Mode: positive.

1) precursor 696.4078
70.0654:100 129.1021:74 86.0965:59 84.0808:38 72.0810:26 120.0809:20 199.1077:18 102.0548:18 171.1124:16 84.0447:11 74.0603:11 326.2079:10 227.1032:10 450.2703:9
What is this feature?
Low-mass fragments fit 129.1021 C6H13N2O+, 120.0809 C8H10N+, 102.0548 C4H8NO2+, 86.0965 C5H12N+, 84.0808 C5H10N+, 84.0447 C4H6NO+, 74.0603 C3H8NO+, 72.0810 C4H10N+, 70.0654 C4H8N+. Commonly read as 120.0809 (phenylalanine immonium), 86.0965 (leucine or isoleucine immonium), 84.0808 (lysine or pipecolate immonium), though other structures fit. Formula: undetermined. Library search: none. Retention 187 s.

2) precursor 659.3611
86.0965:100[C5H12N+] 243.1334:14[C11H19N2O4+] 70.0654:14[C4H8N+] 286.1392:12[C12H20N3O5+] 415.1823:12[C17H27N4O8+] 215.1389:8[C10H19N2O3+] 197.1284:4[C10H17N2O2+] 245.1860:4[C12H25N2O3+] 201.1234:4[C9H17N2O3+] 173.0555:4[C6H9N2O4+] 132.1020:4[C6H14NO2+] 72.0811:4[C4H10N+] 169.0967:4 129.1021:4
Which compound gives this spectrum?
Tentative composition C29H51N6O11+. This spectrum alone may not be enough to confirm it. Retention 204 s.

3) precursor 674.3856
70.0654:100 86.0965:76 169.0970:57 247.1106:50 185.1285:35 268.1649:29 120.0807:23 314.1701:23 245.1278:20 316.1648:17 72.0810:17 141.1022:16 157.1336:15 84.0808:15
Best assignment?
Low-mass fragments fit 169.0970 C8H13N2O2+, 157.1336 C8H17N2O+, 141.1022 C7H13N2O+, 120.0807 C8H10N+, 86.0965 C5H12N+, 84.0808 C5H10N+, 72.0810 C4H10N+, 70.0654 C4H8N+. Commonly read as 120.0807 (phenylalanine immonium), 86.0965 (leucine or isoleucine immonium), 70.0654 (proline immonium), though other structures fit. Formula: undetermined. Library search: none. Retention 192 s.

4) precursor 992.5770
70.0654:100[C4H8N+] 427.2550:89 183.1491:51[C10H19N2O+] 86.0964:45[C5H12N+] 226.1185:39[C10H16N3O3+] 211.1442:32[C11H19N2O2+] 340.1612:30 101.0710:28[C4H9N2O+] 453.2463:19 330.2018:14[C15H28N3O5+] 126.0553:13[C6H8NO2+] 115.0866:12[C5H11N2O+] 84.0444:12[C4H6NO+] 98.0600:11[C5H8NO+]
What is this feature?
[M+H]+ of C46H77N11O13; a weak lead is CCC(C)C(NC(=O)C(CC(N)=O)NC(=O)C(CCC(N)=O)NC(=O)C1CCCN1C(=O)C(N)CC(C)C)C(=O)N1CCCC1C(=O)N1CCCC1C(=O)NC(CC(C)C)C(=O)NC(C(=O)O)C(C)O or something close to it. Class: Polypeptides. Retention 193 s.

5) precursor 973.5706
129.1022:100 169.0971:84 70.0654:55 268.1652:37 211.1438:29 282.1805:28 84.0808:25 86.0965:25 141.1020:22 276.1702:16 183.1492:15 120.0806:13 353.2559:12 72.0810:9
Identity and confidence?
Low-mass fragments fit 169.0971 C8H13N2O2+, 141.1020 C7H13N2O+, 129.1022 C6H13N2O+, 120.0806 C8H10N+, 86.0965 C5H12N+, 84.0808 C5H10N+, 72.0810 C4H10N+, 70.0654 C4H8N+. Commonly read as 86.0965 (leucine or isoleucine immonium), 84.0808 (lysine or pipecolate immonium), 70.0654 (proline immonium), though other structures fit. Formula: undetermined. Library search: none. Retention 202 s.

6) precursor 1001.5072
70.0654:100[C4H8N+] 155.0814:51[C7H11N2O2+] 183.1492:49[C10H19N2O+] 230.1133:32[C9H16N3O4+] 337.2230:31 136.0757:23[C8H10NO+] 120.0808:18[C8H10N+] 252.1339:17[C12H18N3O3+] 233.1281:13[C13H17N2O2+] 217.1336:10[C13H17N2O+] 86.0965:10[C5H12N+] 365.2178:9 240.1710:9[C12H22N3O2+] 261.1228:9[C14H17N2O3+]
Identity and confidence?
[M+H]+ of C50H68N10O12; a weak lead is CCC(C)C(NC(=O)C1CCCN1C(=O)CNC(=O)C1CCCN1C(=O)C(Cc1ccccc1)NC(=O)C1CCCN1C(=O)C(N)Cc1ccc(O)cc1)C(=O)N1CCCC1C(=O)NC(CC(N)=O)C(=O)O or something close to it. Retention 206 s.
Candidates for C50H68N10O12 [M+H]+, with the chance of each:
CCC(C)C(NC(=O)C1CCCN1C(=O)CNC(=O)C1CCCN1C(=O)C(Cc1ccccc1)NC(=O)C1CCCN1C(=O)C(N)Cc1ccc(O)cc1)C(=O)N1CCCC1C(=O)NC(CC(N)=O)C(=O)O, p=0.41
none of these, p=0.59

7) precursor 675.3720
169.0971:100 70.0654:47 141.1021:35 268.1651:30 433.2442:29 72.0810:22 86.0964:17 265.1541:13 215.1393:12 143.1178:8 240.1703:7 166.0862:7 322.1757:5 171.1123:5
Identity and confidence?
Low-mass fragments fit 169.0971 C8H13N2O2+, 143.1178 C7H15N2O+, 141.1021 C7H13N2O+, 86.0964 C5H12N+, 72.0810 C4H10N+, 70.0654 C4H8N+. Commonly read as 86.0964 (leucine or isoleucine immonium), 70.0654 (proline immonium), though other structures fit. Formula: undetermined. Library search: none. Retention 207 s.

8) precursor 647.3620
86.0965:100[C5H12N+] 173.1284:26[C8H17N2O2+] 201.1232:20[C9H17N2O3+] 385.1717:14 203.0662:11[C7H11N2O5+] 157.0608:7[C6H9N2O3+] 316.1501:6[C13H22N3O6+] 403.1825:6[C16H27N4O8+] 175.0714:6[C6H11N2O4+] 70.0654:5[C4H8N+] 183.1128:5[C9H15N2O2+] 60.0448:4[C2H6NO+] 298.1386:4 155.1178:4
What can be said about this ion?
[M+H]+ of C28H50N6O11; a weak lead is CCC(C)C(NC(=O)C(CC(=O)O)NC(=O)C(N)CO)C(=O)NC(CO)C(=O)NC(CC(C)C)C(=O)NC(CC(C)C)C(=O)O or something close to it. Retention 199 s.

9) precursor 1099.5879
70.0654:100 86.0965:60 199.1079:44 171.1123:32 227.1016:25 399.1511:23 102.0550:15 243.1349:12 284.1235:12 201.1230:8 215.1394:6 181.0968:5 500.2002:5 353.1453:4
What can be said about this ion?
Low-mass fragments fit 102.0550 C4H8NO2+, 86.0965 C5H12N+, 70.0654 C4H8N+. Commonly read as 86.0965 (leucine or isoleucine immonium), 70.0654 (proline immonium), though other structures fit. Formula: undetermined. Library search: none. Retention 234 s.

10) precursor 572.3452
70.0654:100[C4H8N+] 86.0965:30[C5H12N+] 169.1336:29[C9H17N2O+] 197.1285:23[C10H17N2O2+] 72.0810:21[C4H10N+] 473.2757:18[C25H37N4O5+ (loss of C5H9NO)] 120.0807:17[C8H10N+] 217.1337:16[C13H17N2O+] 126.0549:10[C6H8NO2+] 245.1286:9[C14H17N2O2+] 376.2228:8[C20H30N3O4+] 98.0601:7[C5H8NO+] 129.1022:6[C6H13N2O+] 279.1692:6
What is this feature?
[M+H]+ of C30H45N5O6; a weak lead is CC(C)CC(NC(=O)C(Cc1ccccc1)NC(=O)C1CCCN1C(=O)C1CCCN1C(=O)C(N)C(C)C)C(=O)O or something close to it. Class: Polypeptides. Retention 213 s.
Candidates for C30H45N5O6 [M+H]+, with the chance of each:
CC(C)CC(NC(=O)C(Cc1ccccc1)NC(=O)C1CCCN1C(=O)C1CCCN1C(=O)C(N)C(C)C)C(=O)O, p=0.60
none of these, p=0.40

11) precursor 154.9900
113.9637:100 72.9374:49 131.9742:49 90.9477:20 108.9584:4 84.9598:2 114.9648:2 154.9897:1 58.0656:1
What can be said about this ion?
Reads as inorganic or metal-containing ion. Retention 200 s.

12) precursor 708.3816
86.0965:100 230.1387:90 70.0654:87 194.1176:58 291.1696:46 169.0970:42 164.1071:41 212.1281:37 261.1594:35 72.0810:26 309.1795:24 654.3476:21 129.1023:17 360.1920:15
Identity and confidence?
Low-mass fragments fit 169.0970 C8H13N2O2+, 164.1071 C10H14NO+, 129.1023 C6H13N2O+, 86.0965 C5H12N+, 72.0810 C4H10N+, 70.0654 C4H8N+. Commonly read as 86.0965 (leucine or isoleucine immonium), 70.0654 (proline immonium), though other structures fit. Formula: undetermined. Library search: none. Retention 197 s.

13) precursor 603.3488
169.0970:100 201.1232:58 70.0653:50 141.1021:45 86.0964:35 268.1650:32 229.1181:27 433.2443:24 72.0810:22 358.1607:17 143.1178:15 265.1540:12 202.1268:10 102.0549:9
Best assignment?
Low-mass fragments fit 169.0970 C8H13N2O2+, 143.1178 C7H15N2O+, 141.1021 C7H13N2O+, 102.0549 C4H8NO2+, 86.0964 C5H12N+, 72.0810 C4H10N+, 70.0653 C4H8N+. Commonly read as 86.0964 (leucine or isoleucine immonium), 70.0653 (proline immonium), though other structures fit. Formula: undetermined. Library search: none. Retention 207 s.

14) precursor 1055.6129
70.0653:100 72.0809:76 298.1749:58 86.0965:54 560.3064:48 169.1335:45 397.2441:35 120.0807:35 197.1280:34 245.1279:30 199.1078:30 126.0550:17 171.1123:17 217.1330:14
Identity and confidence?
Low-mass fragments fit 169.1335 C9H17N2O+, 126.0550 C6H8NO2+, 120.0807 C8H10N+, 86.0965 C5H12N+, 72.0809 C4H10N+, 70.0653 C4H8N+. Commonly read as 120.0807 (phenylalanine immonium), 86.0965 (leucine or isoleucine immonium), 70.0653 (proline immonium), though other structures fit. Formula: undetermined. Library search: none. Retention 232 s.

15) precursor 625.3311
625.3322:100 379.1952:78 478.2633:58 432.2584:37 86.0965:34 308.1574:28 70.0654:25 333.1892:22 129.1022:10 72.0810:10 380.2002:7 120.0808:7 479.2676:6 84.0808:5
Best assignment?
Low-mass fragments fit 129.1022 C6H13N2O+, 120.0808 C8H10N+, 86.0965 C5H12N+, 84.0808 C5H10N+, 72.0810 C4H10N+, 70.0654 C4H8N+. Commonly read as 86.0965 (leucine or isoleucine immonium), 70.0654 (proline immonium), though other structures fit. Formula: undetermined. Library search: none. Retention 208 s.

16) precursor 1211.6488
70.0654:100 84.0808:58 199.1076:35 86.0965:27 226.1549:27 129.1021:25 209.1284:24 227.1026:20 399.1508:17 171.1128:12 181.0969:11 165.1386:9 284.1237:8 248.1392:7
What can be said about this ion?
Low-mass fragments fit 171.1128 C8H15N2O2+, 165.1386 C10H17N2+, 129.1021 C6H13N2O+, 86.0965 C5H12N+, 84.0808 C5H10N+, 70.0654 C4H8N+. Commonly read as 86.0965 (leucine or isoleucine immonium), 84.0808 (lysine or pipecolate immonium), 70.0654 (proline immonium), though other structures fit. Formula: undetermined. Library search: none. Retention 194 s.

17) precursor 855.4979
360.1918:100 70.0654:58[C4H8N+] 263.1387:51[C14H19N2O3+] 72.0810:37[C4H10N+] 298.1755:30[C14H24N3O4+] 197.1284:27[C10H17N2O2+] 169.1336:24[C9H17N2O+] 397.2441:23 86.0965:17[C5H12N+] 199.1080:15[C9H15N2O3+] 496.3138:13 296.1964:11[C15H26N3O3+] 171.1130:9[C8H15N2O2+] 361.1950:9
Which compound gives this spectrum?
[M+H]+ of C43H66N8O10; a weak lead is CC(C)C(NC(=O)C(NC(=O)C1CCCN1C(=O)C(N)C(C)O)C(C)C)C(=O)NC(C(=O)N1CCCC1C(=O)N1CCCC1C(=O)NC(Cc1ccccc1)C(=O)O)C(C)C or something close to it. Class: Polypeptides. Retention 214 s.
Candidates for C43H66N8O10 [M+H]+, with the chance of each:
CC(C)C(NC(=O)C(NC(=O)C1CCCN1C(=O)C(N)C(C)O)C(C)C)C(=O)NC(C(=O)N1CCCC1C(=O)N1CCCC1C(=O)NC(Cc1ccccc1)C(=O)O)C(C)C, p=0.51
none of these, p=0.49

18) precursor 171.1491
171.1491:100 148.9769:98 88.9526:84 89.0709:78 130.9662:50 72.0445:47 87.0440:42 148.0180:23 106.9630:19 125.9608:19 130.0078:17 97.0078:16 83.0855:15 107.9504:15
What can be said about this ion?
Ion C9H19N2O+, likely [M+H]+ of C9H18N2O; structure open. Some main peaks are unassigned, so the spectrum may be mixed. Retention 215 s.

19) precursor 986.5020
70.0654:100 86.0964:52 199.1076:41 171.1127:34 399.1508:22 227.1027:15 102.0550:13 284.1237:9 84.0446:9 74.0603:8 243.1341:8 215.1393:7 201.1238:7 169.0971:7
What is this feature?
Low-mass fragments fit 171.1127 C8H15N2O2+, 169.0971 C8H13N2O2+, 102.0550 C4H8NO2+, 86.0964 C5H12N+, 84.0446 C4H6NO+, 74.0603 C3H8NO+, 70.0654 C4H8N+. Commonly read as 86.0964 (leucine or isoleucine immonium), 70.0654 (proline immonium), though other structures fit. Formula: undetermined. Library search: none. Retention 208 s.

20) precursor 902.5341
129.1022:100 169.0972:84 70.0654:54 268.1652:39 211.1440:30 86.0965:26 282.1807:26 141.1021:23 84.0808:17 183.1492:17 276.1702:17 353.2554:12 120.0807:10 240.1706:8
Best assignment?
Low-mass fragments fit 169.0972 C8H13N2O2+, 141.1021 C7H13N2O+, 129.1022 C6H13N2O+, 120.0807 C8H10N+, 86.0965 C5H12N+, 84.0808 C5H10N+, 70.0654 C4H8N+. Commonly read as 86.0965 (leucine or isoleucine immonium), 84.0808 (lysine or pipecolate immonium), 70.0654 (proline immonium), though other structures fit. Formula: undetermined. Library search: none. Retention 199 s.

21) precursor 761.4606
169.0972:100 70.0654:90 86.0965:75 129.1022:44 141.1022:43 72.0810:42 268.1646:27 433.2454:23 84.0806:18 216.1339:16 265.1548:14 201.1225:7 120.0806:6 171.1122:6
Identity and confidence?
Low-mass fragments fit 169.0972 C8H13N2O2+, 141.1022 C7H13N2O+, 129.1022 C6H13N2O+, 120.0806 C8H10N+, 86.0965 C5H12N+, 84.0806 C5H10N+, 72.0810 C4H10N+, 70.0654 C4H8N+. Commonly read as 86.0965 (leucine or isoleucine immonium), 84.0806 (lysine or pipecolate immonium), 70.0654 (proline immonium), though other structures fit. Formula: undetermined. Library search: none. Retention 186 s.

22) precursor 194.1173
194.1175:100[C11H16NO2+ (precursor)] 135.0440:53[C8H7O2+ (loss of C3H9N)] 58.0655:14[C3H8N+] 136.0478:2 107.0490:2[C7H7O+ (loss of C4H9NO)] 138.0661:2 111.9685:2 170.9732:1 59.0733:1 137.0963:1
What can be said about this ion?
[M]+ of C11H16NO2; best candidate, uncertain: (4-carboxyphenyl)methyl-trimethylazanium, C[N+](C)(C)Cc1ccc(C(=O)O)cc1. Retention 234 s.
Candidates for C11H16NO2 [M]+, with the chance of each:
(4-carboxyphenyl)methyl-trimethylazanium, C[N+](C)(C)Cc1ccc(C(=O)O)cc1, p=0.58
(3-carboxyphenyl)methyl-trimethylazanium, C[N+](C)(C)Cc1cccc(C(=O)O)c1, p=0.06
none of these, p=0.36

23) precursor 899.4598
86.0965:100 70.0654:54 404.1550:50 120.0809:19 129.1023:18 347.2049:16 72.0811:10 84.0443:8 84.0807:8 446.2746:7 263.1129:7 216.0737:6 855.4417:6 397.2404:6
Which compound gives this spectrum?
Low-mass fragments fit 129.1023 C6H13N2O+, 120.0809 C8H10N+, 86.0965 C5H12N+, 84.0807 C5H10N+, 84.0443 C4H6NO+, 72.0811 C4H10N+, 70.0654 C4H8N+. Commonly read as 120.0809 (phenylalanine immonium), 86.0965 (leucine or isoleucine immonium), 70.0654 (proline immonium), though other structures fit. Formula: undetermined. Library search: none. Retention 218 s.

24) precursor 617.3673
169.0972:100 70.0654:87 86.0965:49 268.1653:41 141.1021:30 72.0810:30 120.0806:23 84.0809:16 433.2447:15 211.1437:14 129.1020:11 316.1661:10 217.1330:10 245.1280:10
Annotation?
Low-mass fragments fit 169.0972 C8H13N2O2+, 141.1021 C7H13N2O+, 129.1020 C6H13N2O+, 120.0806 C8H10N+, 86.0965 C5H12N+, 84.0809 C5H10N+, 72.0810 C4H10N+, 70.0654 C4H8N+. Commonly read as 120.0806 (phenylalanine immonium), 86.0965 (leucine or isoleucine immonium), 84.0809 (lysine or pipecolate immonium), though other structures fit. Formula: undetermined. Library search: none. Retention 198 s.

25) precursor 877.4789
446.2740:100 86.0965:98[C5H12N+] 347.2053:71 70.0655:51[C4H8N+] 686.3816:31[C40H52N3O7+] 877.4797:29[C43H66N8NaO10+ (precursor)] 248.1366:26[C11H19N3NaO2+] 147.0762:26[C5H11N2O3+] 589.3272:19 833.4544:18 490.3009:18 130.0502:18[C5H8NO3+] 334.1721:15[C12H24N5O6+] 84.0806:13[C5H10N+]
Best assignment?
Tentative composition C43H66N8NaO10+. This spectrum alone may not be enough to confirm it. Retention 219 s.
Candidates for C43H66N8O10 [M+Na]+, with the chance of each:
CC(C)C(NC(=O)C(NC(=O)C1CCCN1C(=O)C(N)C(C)O)C(C)C)C(=O)NC(C(=O)N1CCCC1C(=O)N1CCCC1C(=O)NC(Cc1ccccc1)C(=O)O)C(C)C, p=0.30
none of these, p=0.70

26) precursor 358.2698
86.0964:100[C5H12N+] 199.1803:41[C11H23N2O+] 227.1754:17[C12H23N2O2+] 245.1857:8[C12H25N2O3+] 87.0996:2 200.1833:2 132.1020:2 70.0654:2 69.0702:1
What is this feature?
Ion C18H36N3O4+, likely [M+H]+ of C18H35N3O4; structure open. Retention 188 s.
Candidates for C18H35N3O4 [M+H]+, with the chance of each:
Leu-leu-leu, CC(C)CC(N)C(=O)NC(CC(C)C)C(=O)NC(CC(C)C)C(=O)O, p=0.15
Ile-Ile-Ile, CCC(C)C(N)C(=O)NC(C(=O)NC(C(=O)O)C(C)CC)C(C)CC, p=0.04
none of these, p=0.81

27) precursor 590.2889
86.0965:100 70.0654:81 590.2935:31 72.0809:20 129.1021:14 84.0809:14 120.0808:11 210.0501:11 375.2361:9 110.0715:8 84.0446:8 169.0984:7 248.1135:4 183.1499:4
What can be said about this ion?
Low-mass fragments fit 129.1021 C6H13N2O+, 120.0808 C8H10N+, 110.0715 C5H8N3+, 86.0965 C5H12N+, 84.0809 C5H10N+, 84.0446 C4H6NO+, 72.0809 C4H10N+, 70.0654 C4H8N+. Commonly read as 86.0965 (leucine or isoleucine immonium), 70.0654 (proline immonium), though other structures fit. Formula: undetermined. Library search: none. Retention 202 s.

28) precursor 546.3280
169.0970:100[C8H13N2O2+] 70.0653:72[C4H8N+] 211.1440:38[C11H19N2O2+] 268.1651:37[C13H22N3O3+] 141.1021:34[C7H13N2O+] 282.1805:31[C14H24N3O3+] 183.1491:25[C10H19N2O+] 72.0809:23[C4H10N+] 86.0964:22[C5H12N+] 353.2546:17[C18H33N4O3+] 381.2494:15[C19H33N4O4+] 433.2441:14[C22H33N4O5+] 143.1178:14[C7H15N2O+] 546.3279:13[C28H44N5O6+ (precursor)]
Which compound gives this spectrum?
[M+H]+ of C28H43N5O6; a weak lead is CCC(C)C(N)C(=O)N1CCCC1C(=O)NC(C)C(=O)NC(C(=O)NC(Cc1ccccc1)C(=O)O)C(C)C or something close to it. Class: Polypeptides. Retention 200 s.
Candidates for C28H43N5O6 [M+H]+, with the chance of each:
CCC(C)C(N)C(=O)N1CCCC1C(=O)NC(C)C(=O)NC(C(=O)NC(Cc1ccccc1)C(=O)O)C(C)C, p=0.41
CC(C)CC(N)C(=O)N1CCCC1C(=O)NC(C)C(=O)NC(C(=O)NC(Cc1ccccc1)C(=O)O)C(C)C (in silico), p=0.04
none of these, p=0.55

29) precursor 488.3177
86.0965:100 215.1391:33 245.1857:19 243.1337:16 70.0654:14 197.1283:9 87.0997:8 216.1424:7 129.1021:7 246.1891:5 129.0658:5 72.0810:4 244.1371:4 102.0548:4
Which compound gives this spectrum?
Low-mass fragments fit 129.1021 C6H13N2O+, 129.0658 C5H9N2O2+, 86.0965 C5H12N+, 70.0654 C4H8N+. Commonly read as 86.0965 (leucine or isoleucine immonium), though other structures fit. Formula: undetermined. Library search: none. Retention 198 s.

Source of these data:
Source given for the study: food metagenome
Instrument: maXis
Material: not entered
Method: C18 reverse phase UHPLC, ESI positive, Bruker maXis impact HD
Project: GFOP - Food - Beverage - Data set 1
